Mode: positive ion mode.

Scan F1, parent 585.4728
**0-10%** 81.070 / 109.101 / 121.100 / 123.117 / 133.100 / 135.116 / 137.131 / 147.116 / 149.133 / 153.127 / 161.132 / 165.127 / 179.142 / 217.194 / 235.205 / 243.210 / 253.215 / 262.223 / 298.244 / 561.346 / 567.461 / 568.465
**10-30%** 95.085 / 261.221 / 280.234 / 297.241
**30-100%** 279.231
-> Tentative composition C34H65O7+. Retention time: 467 s.
Peak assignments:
81.070 = C6H9+
95.085 = C7H11+
109.101 = C8H13+
121.100 = C9H13+
123.117 = C9H15+
133.100 = C10H13+
135.116 = C10H15+
137.131 = C10H17+
147.116 = C11H15+
149.133 = C11H17+
153.127 = C10H17O+
161.132 = C12H17+
165.127 = C11H17O+
179.142 = C12H19O+
217.194 = C16H25+
235.205 = C16H27O+
243.210 = C18H27+
253.215 = C16H29O2+
261.221 = C18H29O+
279.231 = C18H31O2+
297.241 = C18H33O3+
567.461 = C34H63O6+

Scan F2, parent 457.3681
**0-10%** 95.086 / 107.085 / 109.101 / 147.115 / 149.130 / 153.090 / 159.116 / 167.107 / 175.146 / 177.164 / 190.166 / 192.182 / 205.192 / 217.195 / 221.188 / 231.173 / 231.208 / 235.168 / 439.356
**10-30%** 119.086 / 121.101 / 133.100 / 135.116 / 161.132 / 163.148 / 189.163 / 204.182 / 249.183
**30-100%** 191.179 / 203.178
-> [M+H]+ of C30H48O3; a weak lead is Oleanolic acid, CC1(C)CCC2(C(=O)O)CCC3(C)C(=CCC4C5(C)CCC(O)C(C)(C)C5CCC43C)C2C1 or something close to it. Class: Prenol lipids. Confidence 0.69. Retention time: 487 s.
Peak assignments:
95.086 = C7H11+
107.085 = C8H11+
109.101 = C8H13+
119.086 = C9H11+
121.101 = C9H13+
133.100 = C10H13+
135.116 = C10H15+
147.115 = C11H15+
153.090 = C9H13O2+
159.116 = C12H15+
161.132 = C12H17+
163.148 = C12H19+
167.107 = C10H15O2+
175.146 = C13H19+
177.164 = C13H21+
189.163 = C14H21+
191.179 = C14H23+
203.178 = C15H23+
217.195 = C16H25+
221.188 = C15H25O+
231.173 = C16H23O+
231.208 = C17H27+
235.168 = C15H23O2+
249.183 = C16H25O2+
439.356 = C30H47O2+
Chance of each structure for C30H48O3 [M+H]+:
Oleanolic acid, CC1(C)CCC2(C(=O)O)CCC3(C)C(=CCC4C5(C)CCC(O)C(C)(C)C5CCC43C)C2C1 (21%)
Ursolic acid, CC1CCC2(C(=O)O)CCC3(C)C(=CCC4C5(C)CCC(O)C(C)(C)C5CCC43C)C2C1C (12%)
Katonic acid, CC1(C(=O)O)CCC2(C)CCC3(C)C(=CCC4C5(C)CCC(O)C(C)(C)C5CCC43C)C2C1 (7%)
Ursolic acid (Malol), CC1CC(C(=O)O)C2CCC3(C)C(=CCC4C5(C)CCC(O)C(C)(C)C5CCC43C)C2C1C (5%)
Oleanolic Acid (Caryophyllin), CC1(C)CC(C(=O)O)C2CCC3(C)C(=CCC4C5(C)CCC(O)C(C)(C)C5CCC43C)C2C1 (5%)
not listed (50%)

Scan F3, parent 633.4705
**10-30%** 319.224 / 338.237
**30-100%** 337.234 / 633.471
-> Likely formula C36H66O7 ([M+Na]+, ion C36H66NaO7+). Confidence 0.71. Retention time: 488 s.
Chance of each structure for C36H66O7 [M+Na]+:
CCCCCC=CCC(O)C(O)CCCCCCCC(=O)OC(CCCCCCCC(=O)O)C(O)CC=CCCCCC (in silico) (6%)
CCCCCC=CCC(O)C(O)CCCCCCCC(=O)OC(CC=CCCCCC)C(O)CCCCCCCC(=O)O (in silico) (3%)
CCCCCCC(O)CC=CCCCCCCC(O)C(=O)OC(CCCCCCC=CCC(O)CCCCCC)C(=O)O (in silico) (3%)
not listed (88%)

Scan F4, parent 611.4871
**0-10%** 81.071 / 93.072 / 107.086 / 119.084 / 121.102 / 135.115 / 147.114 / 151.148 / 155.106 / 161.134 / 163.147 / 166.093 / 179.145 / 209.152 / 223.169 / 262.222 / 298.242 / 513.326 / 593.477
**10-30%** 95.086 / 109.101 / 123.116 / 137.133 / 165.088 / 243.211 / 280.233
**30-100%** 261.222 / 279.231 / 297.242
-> Tentative composition C36H67O7+. Another ion of the same compound would help confirm this. Confidence 0.69. Retention time: 490 s.
Peak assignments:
95.086 = C7H11+
107.086 = C8H11+
109.101 = C8H13+
119.084 = C9H11+
121.102 = C9H13+
123.116 = C9H15+
135.115 = C10H15+
137.133 = C10H17+
151.148 = C11H19+
155.106 = C9H15O2+
163.147 = C12H19+
209.152 = C13H21O2+
223.169 = C14H23O2+
243.211 = C18H27+
261.222 = C18H29O+
279.231 = C18H31O2+
297.242 = C18H33O3+
593.477 = C36H65O6+

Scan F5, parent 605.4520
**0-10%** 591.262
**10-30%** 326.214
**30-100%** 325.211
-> Formula candidates: C33H66O7P+, score 0.39. Retention time: 510 s.

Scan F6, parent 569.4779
**10-30%** 81.071 / 83.085 / 95.086 / 109.102 / 121.100 / 123.116 / 125.095 / 125.132 / 133.100 / 137.097 / 137.131 / 139.110 / 147.115 / 149.132 / 151.110 / 151.147 / 153.126 / 161.132 / 163.147 / 167.144 / 175.149 / 179.143 / 236.208 / 254.218 / 264.241 / 282.251
**30-100%** 97.101 / 111.116 / 135.115 / 165.127 / 217.195 / 235.204 / 245.227 / 253.215 / 263.236 / 281.247
-> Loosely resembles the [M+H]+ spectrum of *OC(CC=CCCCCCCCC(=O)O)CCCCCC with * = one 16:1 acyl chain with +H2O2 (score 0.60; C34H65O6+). Formula candidates: C34H65O6+, score 0.59. The first would be C34H64O6 as [M+H]+. If C34H65O6+: fragments: 281.247 C18H33O2+, 263.236 C18H31O+, 253.215 C16H29O2+, 245.227 C18H29+, 235.204 C16H27O+, 217.195 C16H25+, 179.143 C12H19O+, 167.144 C11H19O+, 165.127 C11H17O+, 163.147 C12H19+, 161.132 C12H17+, 153.126 C10H17O+, 151.147 C11H19+, 151.110 C10H15O+, 149.132 C11H17+, 147.115 C11H15+, 139.110 C9H15O+, 137.131 C10H17+, 135.115 C10H15+, 133.100 C10H13+, 125.132 C9H17+, 125.095 C8H13O+, 123.116 C9H15+, 121.100 C9H13+, 111.116 C8H15+, 109.102 C8H13+, 97.101 C7H13+, 95.086 C7H11+, 83.085 C6H11+, 81.071 C6H9+. Retention time: 518 s.

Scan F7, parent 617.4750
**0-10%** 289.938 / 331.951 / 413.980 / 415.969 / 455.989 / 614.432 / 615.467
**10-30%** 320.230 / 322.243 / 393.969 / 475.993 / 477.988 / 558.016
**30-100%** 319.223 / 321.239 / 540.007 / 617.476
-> Likely formula C36H66O6 ([M+Na]+, ion C36H66NaO6+). This scan alone may not settle the call. Confidence 0.72. Retention time: 539 s.

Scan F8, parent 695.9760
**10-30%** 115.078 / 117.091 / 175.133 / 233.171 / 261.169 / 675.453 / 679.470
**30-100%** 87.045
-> Low-mass fragments fit 117.091 C6H13O2+, 87.045 C4H7O2+. Retention time: 586 s.

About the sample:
Sample origin: Mus musculus
Acquired on: maXis
Preparation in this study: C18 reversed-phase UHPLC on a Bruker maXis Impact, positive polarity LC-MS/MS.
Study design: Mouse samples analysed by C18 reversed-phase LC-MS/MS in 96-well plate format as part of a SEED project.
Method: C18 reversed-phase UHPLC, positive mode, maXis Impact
Title: SEED - select analysis files
Keywords: SEED
MassIVE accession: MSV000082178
